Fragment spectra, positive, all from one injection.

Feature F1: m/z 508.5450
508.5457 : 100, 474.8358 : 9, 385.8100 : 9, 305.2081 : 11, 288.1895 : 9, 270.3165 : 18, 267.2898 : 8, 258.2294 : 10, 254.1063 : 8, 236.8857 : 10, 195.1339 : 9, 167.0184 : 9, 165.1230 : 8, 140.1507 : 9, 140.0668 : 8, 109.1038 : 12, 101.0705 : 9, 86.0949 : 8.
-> Ion formula probably C34H70NO+. Observed at 9.3 min.

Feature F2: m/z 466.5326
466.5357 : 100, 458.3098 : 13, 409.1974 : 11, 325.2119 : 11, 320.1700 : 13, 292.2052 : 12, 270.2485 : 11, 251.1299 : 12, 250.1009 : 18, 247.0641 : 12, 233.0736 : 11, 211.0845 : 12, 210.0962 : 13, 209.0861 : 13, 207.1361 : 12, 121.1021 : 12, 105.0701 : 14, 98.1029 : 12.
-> Ion formula probably C32H68N+. A better scan would help confirm this. Some main peaks are unassigned, so the spectrum may be mixed. Observed at 8.8 min.

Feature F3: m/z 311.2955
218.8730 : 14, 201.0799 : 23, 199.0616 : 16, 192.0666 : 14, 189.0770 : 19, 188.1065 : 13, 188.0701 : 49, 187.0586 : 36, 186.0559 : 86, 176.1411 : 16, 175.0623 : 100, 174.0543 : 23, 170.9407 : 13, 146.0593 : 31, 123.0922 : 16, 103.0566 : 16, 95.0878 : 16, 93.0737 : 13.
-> No formula scored well. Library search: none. Observed at 9.3 min.

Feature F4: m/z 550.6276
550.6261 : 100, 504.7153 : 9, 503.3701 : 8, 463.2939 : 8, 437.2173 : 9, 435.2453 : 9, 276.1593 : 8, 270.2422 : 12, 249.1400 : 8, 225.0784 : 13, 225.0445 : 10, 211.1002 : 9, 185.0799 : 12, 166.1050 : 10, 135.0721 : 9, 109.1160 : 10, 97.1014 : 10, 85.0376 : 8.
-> Ion formula probably C38H80N+. A better scan would help confirm this. Observed at 9.7 min.

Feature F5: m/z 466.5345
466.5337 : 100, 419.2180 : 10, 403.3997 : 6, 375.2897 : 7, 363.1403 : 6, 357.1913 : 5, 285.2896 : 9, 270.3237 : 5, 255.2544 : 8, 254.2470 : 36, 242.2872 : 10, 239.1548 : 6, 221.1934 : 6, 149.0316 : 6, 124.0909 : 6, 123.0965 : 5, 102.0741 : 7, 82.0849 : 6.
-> Ion formula probably C32H68N+. Observed at 10.4 min.

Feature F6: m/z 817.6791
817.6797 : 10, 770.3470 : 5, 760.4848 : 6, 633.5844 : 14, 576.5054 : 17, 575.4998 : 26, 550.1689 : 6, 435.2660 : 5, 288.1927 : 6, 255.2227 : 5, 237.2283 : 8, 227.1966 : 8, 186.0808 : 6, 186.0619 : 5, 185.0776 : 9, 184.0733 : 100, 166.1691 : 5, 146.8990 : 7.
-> Probably PC O-38:2, C46H90NO7P, as [M+NH4]+. Confidence 0.74. Observed at 9.7 min.
Peak formulas, by exact mass: 184.0733 C5H15NO4P+; 817.6797 C46H94N2O7P+ (precursor)

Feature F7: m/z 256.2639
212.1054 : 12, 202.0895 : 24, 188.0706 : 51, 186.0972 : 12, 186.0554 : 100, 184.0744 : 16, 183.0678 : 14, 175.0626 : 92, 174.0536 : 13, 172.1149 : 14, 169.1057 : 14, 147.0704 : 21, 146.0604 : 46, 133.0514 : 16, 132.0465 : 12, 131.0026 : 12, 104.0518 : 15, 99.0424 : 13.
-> Ion formula probably C16H34NO+. The call may need more than this one scan. Some main peaks are unassigned, so the spectrum may be mixed. Observed at 9.4 min.

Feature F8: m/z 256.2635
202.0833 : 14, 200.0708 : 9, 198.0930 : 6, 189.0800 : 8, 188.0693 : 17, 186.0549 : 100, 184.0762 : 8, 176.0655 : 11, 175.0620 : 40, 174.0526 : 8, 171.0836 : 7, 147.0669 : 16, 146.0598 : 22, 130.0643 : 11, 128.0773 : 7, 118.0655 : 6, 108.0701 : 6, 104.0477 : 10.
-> Ion formula probably C16H34NO+. Some main peaks are unassigned, so the spectrum may be mixed. Observed at 10.7 min.

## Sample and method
Species: Pseudomonas aeruginosa
Instrument: maXis
Strain: PA14
Treatment: bicarbonate
Title: Bicarbonate and Pseudomonas 3D
Accession: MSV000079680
